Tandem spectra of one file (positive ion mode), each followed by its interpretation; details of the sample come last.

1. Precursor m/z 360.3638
mz 91.047 abund 22
mz 268.297 abund 42 [C18H38N+ loss of C7H8]
mz 269.298 abund 6
mz 274.778 abund 2
mz 302.139 abund 4
mz 327.095 abund 4
mz 327.976 abund 2
mz 344.107 abund 3
mz 346.256 abund 2
mz 360.365 abund 100 [C25H46N+ precursor]
Call: [M]+ of C25H46N; a weak lead is Cetalkonium, CCCCCCCCCCCCCCCC[N+](C)(C)Cc1ccccc1 or something close to it. Class: Benzene and substituted derivatives. A better scan would help confirm this. Observed at 738 s. Collision energy 15.
Ranked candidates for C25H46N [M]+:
Cetalkonium, CCCCCCCCCCCCCCCC[N+](C)(C)Cc1ccccc1: 58%
other: 42%

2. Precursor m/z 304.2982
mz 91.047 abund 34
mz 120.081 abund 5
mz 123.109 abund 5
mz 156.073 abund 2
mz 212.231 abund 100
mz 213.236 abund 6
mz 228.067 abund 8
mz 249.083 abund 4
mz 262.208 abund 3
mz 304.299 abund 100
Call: Composition C21H38N+; not identified further. A better scan would help confirm this. Some main peaks are unassigned, so the spectrum may be mixed. Observed at 740 s. Collision energy 15.

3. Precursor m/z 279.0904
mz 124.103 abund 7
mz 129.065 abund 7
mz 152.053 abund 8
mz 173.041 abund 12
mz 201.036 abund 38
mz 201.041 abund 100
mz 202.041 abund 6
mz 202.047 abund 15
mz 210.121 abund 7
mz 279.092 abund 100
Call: Composition C18H16OP+; not identified further. Some main peaks are unassigned, so the spectrum may be mixed. Observed at 740 s. Collision energy 15.

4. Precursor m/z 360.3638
mz 65.032 abund 2
mz 91.046 abund 22
mz 242.149 abund 2
mz 245.910 abund 4
mz 254.096 abund 2
mz 268.298 abund 36 [C18H38N+ loss of C7H8]
mz 268.800 abund 2
mz 269.303 abund 6
mz 324.995 abund 1
mz 360.365 abund 100 [C25H46N+ precursor]
Call: [M]+ of C25H46N; a weak lead is Cetalkonium, CCCCCCCCCCCCCCCC[N+](C)(C)Cc1ccccc1 or something close to it. Class: Benzene and substituted derivatives. A better scan would help confirm this. Observed at 740 s. Collision energy 15.
Ranked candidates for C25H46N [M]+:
Cetalkonium, CCCCCCCCCCCCCCCC[N+](C)(C)Cc1ccccc1: 58%
other: 42%

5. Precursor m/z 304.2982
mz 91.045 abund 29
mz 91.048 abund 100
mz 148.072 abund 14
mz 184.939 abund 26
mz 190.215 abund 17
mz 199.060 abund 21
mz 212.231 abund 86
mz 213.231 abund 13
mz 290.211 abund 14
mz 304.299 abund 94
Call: Composition C21H38N+; not identified further. A better scan would help confirm this. Some main peaks are unassigned, so the spectrum may be mixed. Observed at 740 s. Collision energy 15.

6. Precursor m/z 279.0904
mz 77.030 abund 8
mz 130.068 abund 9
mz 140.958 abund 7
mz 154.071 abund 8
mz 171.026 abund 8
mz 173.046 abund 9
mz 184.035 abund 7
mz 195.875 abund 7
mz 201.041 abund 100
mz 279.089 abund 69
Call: [M+H]+ of C18H15OP, probably Triphenylphosphine oxide, O=P(c1ccccc1)(c1ccccc1)c1ccccc1. Some main peaks are unassigned, so the spectrum may be mixed. Observed at 741 s. Collision energy 15.

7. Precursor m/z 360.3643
mz 91.048 abund 12
mz 92.050 abund 2
mz 203.128 abund 3
mz 268.297 abund 54 [C18H38N+ loss of C7H8]
mz 268.767 abund 3
mz 269.298 abund 8
mz 269.306 abund 5
mz 286.092 abund 5
mz 292.871 abund 3
mz 360.363 abund 100 [C25H46N+ precursor]
Call: [M]+ of C25H46N; a weak lead is Cetalkonium, CCCCCCCCCCCCCCCC[N+](C)(C)Cc1ccccc1 or something close to it. Observed at 741 s. Collision energy 15.
Ranked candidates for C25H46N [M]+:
Cetalkonium, CCCCCCCCCCCCCCCC[N+](C)(C)Cc1ccccc1: 64%
other: 36%

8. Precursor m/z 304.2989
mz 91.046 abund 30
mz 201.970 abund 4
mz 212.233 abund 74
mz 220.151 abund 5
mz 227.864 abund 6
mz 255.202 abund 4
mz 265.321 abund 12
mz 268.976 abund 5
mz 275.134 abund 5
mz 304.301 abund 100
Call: Composition C21H38N+; not identified further. A better scan would help confirm this. Some main peaks are unassigned, so the spectrum may be mixed. Observed at 742 s. Collision energy 15.

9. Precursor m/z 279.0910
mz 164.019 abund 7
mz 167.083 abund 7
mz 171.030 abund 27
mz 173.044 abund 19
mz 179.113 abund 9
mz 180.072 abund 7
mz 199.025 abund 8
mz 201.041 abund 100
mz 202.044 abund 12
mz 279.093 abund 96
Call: [M+H]+ of C18H15OP, probably Triphenylphosphine oxide, O=P(c1ccccc1)(c1ccccc1)c1ccccc1. Some main peaks are unassigned, so the spectrum may be mixed. Observed at 742 s. Collision energy 15.

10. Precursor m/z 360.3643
mz 91.049 abund 22
mz 92.053 abund 3
mz 125.092 abund 3
mz 160.073 abund 2
mz 192.904 abund 3
mz 197.128 abund 2
mz 220.770 abund 2
mz 268.298 abund 70 [C18H38N+ loss of C7H8]
mz 269.301 abund 18
mz 360.365 abund 100 [C25H46N+ precursor]
Call: [M]+ of C25H46N; a weak lead is Cetalkonium, CCCCCCCCCCCCCCCC[N+](C)(C)Cc1ccccc1 or something close to it. Class: Benzene and substituted derivatives. A better scan would help confirm this. Observed at 742 s. Collision energy 15.
Ranked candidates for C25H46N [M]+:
Cetalkonium, CCCCCCCCCCCCCCCC[N+](C)(C)Cc1ccccc1: 58%
other: 42%

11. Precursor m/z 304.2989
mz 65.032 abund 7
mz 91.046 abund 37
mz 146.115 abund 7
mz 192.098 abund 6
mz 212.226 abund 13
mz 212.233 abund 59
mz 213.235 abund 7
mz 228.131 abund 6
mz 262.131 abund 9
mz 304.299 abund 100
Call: Best ion formula, uncertain: C21H38N+. Some main peaks are unassigned, so the spectrum may be mixed. Observed at 742 s. Collision energy 15.

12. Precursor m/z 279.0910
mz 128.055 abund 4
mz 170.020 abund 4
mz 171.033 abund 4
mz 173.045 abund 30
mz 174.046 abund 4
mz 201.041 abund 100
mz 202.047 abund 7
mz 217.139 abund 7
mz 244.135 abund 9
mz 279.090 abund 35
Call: Composition C18H16OP+; not identified further. A better scan would help confirm this. Some main peaks are unassigned, so the spectrum may be mixed. Observed at 743 s. Collision energy 15.

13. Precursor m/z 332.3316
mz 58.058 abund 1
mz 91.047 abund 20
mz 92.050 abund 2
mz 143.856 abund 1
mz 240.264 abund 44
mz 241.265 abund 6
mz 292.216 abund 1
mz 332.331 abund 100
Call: Best ion formula, uncertain: C23H42N+. A better scan would help confirm this. Observed at 743 s. Collision energy 15.

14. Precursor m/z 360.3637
mz 90.077 abund 5
mz 91.046 abund 18
mz 106.079 abund 3
mz 230.781 abund 3
mz 262.849 abund 6
mz 268.298 abund 50 [C18H38N+ loss of C7H8]
mz 269.302 abund 4
mz 281.161 abund 5
mz 344.256 abund 3
mz 360.364 abund 100 [C25H46N+ precursor]
Call: [M]+ of C25H46N; a weak lead is Cetalkonium, CCCCCCCCCCCCCCCC[N+](C)(C)Cc1ccccc1 or something close to it. Observed at 743 s. Collision energy 15.
Ranked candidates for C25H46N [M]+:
Cetalkonium, CCCCCCCCCCCCCCCC[N+](C)(C)Cc1ccccc1: 44%
other: 56%

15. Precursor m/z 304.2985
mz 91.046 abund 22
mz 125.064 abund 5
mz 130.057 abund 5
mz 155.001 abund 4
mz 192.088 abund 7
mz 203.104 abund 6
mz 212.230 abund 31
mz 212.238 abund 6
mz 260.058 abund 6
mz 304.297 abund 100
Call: Composition C21H38N+; not identified further. A better scan would help confirm this. Observed at 743 s. Collision energy 15.

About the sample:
Instrument: Waters SYNAPT G2-S
